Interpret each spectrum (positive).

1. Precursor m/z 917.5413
195.0004 94
271.1377 82
375.2332 76 C26H31O2+
502.2001 80
503.2681 89
535.2460 129
552.2318 117 C29H34N3O8+
553.2352 150
561.2113 79 C33H29N4O5+
579.3182 77
580.2386 82
593.2756 221 C35H37N4O5+
594.2555 77
595.2485 176 C35H35N2O7+
596.2576 160 C40H36O5+•
620.2245 138 C37H34NO8+
621.2329 491 C35H33N4O7+
639.2439 999 C35H35N4O8+
640.2480 516
767.4911 93
835.9568 89
842.7275 87
886.5444 88
899.5273 132 C55H71N4O7+
900.5350 355 C55H72N4O7+•
901.5430 86
915.7145 86
917.5463 128 precursor
-> Best ion formula, uncertain: C55H73N4O8+. Likely class: Tetrapyrroles and derivatives. Confidence 0.59. It comes off at 11.0 min.

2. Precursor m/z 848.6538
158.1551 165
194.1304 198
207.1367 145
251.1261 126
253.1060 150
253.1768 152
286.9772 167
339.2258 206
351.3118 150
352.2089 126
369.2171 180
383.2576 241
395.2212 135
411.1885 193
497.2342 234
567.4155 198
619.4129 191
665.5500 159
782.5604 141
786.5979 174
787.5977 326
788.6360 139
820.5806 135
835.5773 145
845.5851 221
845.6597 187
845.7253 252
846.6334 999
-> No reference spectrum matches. Formula: undetermined. Mass differences fit C2H4O2 to 788.6360. Low-mass fragments fit 158.1551 C9H20NO+. It comes off at 11.1 min.

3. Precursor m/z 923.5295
551.2075 210
552.2040 54
552.2523 31
569.2321 40
570.2239 69
595.1929 105 C34H28N4NaO5+
596.1861 32
601.2438 109
602.2402 45
614.2096 40
627.2183 148 C35H32N4NaO6+
628.2391 59 C36H35N3NaO6+
629.2466 42 C38H38NaO7+
645.2309 999
646.2326 415
647.2429 111
923.5263 416 precursor
-> Likely formula C55H72N4O7 ([M+Na]+, ion C55H72N4NaO7+). Likely class: Tetrapyrroles and derivatives. Another ion of the same compound would help confirm this. Confidence 0.77. It comes off at 11.2 min.

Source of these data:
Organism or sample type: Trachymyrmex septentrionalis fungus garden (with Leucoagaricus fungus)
Instrument: maXis
Latitude and longitude as deposited: 34.41 N, 78.98 W
Setting: North Carolina (colony collection site)
Material: fungus garden
Extract: dichloromethane-methanol 2:1
Method: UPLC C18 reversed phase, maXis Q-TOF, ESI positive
Health: healthy
Project: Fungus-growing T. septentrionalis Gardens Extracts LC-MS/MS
